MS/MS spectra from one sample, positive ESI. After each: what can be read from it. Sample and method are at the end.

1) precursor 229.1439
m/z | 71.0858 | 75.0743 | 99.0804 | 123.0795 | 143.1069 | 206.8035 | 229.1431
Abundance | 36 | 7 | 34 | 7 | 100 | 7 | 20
label | C5H11+ | - | C6H11O+ | - | C8H15O2+ | - | C12H21O4+ (precursor)
Annotation?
Tentative composition C12H21O4+. Retention 207 s.

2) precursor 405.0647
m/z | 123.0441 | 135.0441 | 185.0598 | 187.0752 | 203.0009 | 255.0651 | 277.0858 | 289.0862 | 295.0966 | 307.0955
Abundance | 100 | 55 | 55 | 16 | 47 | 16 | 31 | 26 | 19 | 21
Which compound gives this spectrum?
Ranked ion formulas (unconfirmed): C19H17O8S+ (score 0.56, explains 89%). If right, neutral C19H16O8S, [M+H]+. Under C19H17O8S+: fragment formulas: 295.0966 C18H15O4+, 277.0858 C18H13O3+, 255.0651 C15H11O4+, 203.0009 C7H7O5S+, 187.0752 C12H11O2+, 185.0598 C12H9O2+, 135.0441 C8H7O2+, 123.0441 C7H7O2+. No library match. Retention 204 s.

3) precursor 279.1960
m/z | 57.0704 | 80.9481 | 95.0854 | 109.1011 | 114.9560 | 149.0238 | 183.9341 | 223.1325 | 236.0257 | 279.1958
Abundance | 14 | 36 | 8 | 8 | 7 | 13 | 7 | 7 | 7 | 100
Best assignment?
Tentative composition C17H27O3+. Retention 294 s.

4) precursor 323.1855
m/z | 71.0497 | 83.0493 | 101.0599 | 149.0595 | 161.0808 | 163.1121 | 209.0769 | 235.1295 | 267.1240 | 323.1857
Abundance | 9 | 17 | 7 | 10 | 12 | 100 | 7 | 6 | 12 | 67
label | C4H7O+ | C5H7O+ | C5H9O2+ | C9H9O2+ | C7H13O4+ | C11H15O+ | - | - | C14H19O5+ | C18H27O5+ (precursor)
What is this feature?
Tentative composition C18H27O5+. Retention 381 s.
Ranked candidates for C18H26O5 [M+H]+: CC(C)(C)c1cc(CCC(=O)OCC2(CO)COC2)ccc1O (in silico): 14%; not listed: 86%

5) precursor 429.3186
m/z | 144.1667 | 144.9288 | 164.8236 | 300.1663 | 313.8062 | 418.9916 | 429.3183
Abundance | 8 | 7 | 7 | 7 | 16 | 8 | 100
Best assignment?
Ion formula C22H46NaO6+; adduct and structure open. Another ion of the same compound would help confirm this. Retention 343 s.

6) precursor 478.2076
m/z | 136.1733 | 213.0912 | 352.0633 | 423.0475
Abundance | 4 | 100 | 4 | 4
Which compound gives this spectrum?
Ranked ion formulas (unconfirmed): C24H32NO9+ (score 0.18, explains 45%). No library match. Retention 137 s.

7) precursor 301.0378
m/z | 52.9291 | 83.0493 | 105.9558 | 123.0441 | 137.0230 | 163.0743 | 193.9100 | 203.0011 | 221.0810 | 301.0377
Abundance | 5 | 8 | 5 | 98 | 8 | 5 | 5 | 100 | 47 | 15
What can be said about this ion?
Precursor loses SO3 to 221.0810. Ranked ion formulas (unconfirmed): C12H13O7S+ (score 0.88, explains 60%). If right, neutral C12H12O7S, [M+H]+. Under C12H13O7S+: peaks explained: 221.0810 C12H13O4+, 203.0011 C7H7O5S+, 137.0230 C7H5O3+, 123.0441 C7H7O2+, 83.0493 C5H7O+. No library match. Retention 218 s.

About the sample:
Species: Homo sapiens
Acquired on: Q Exactive
Clinical group: osteoarthritis
Material: plasma
Study: 05122022 Osteoarthritis plasma
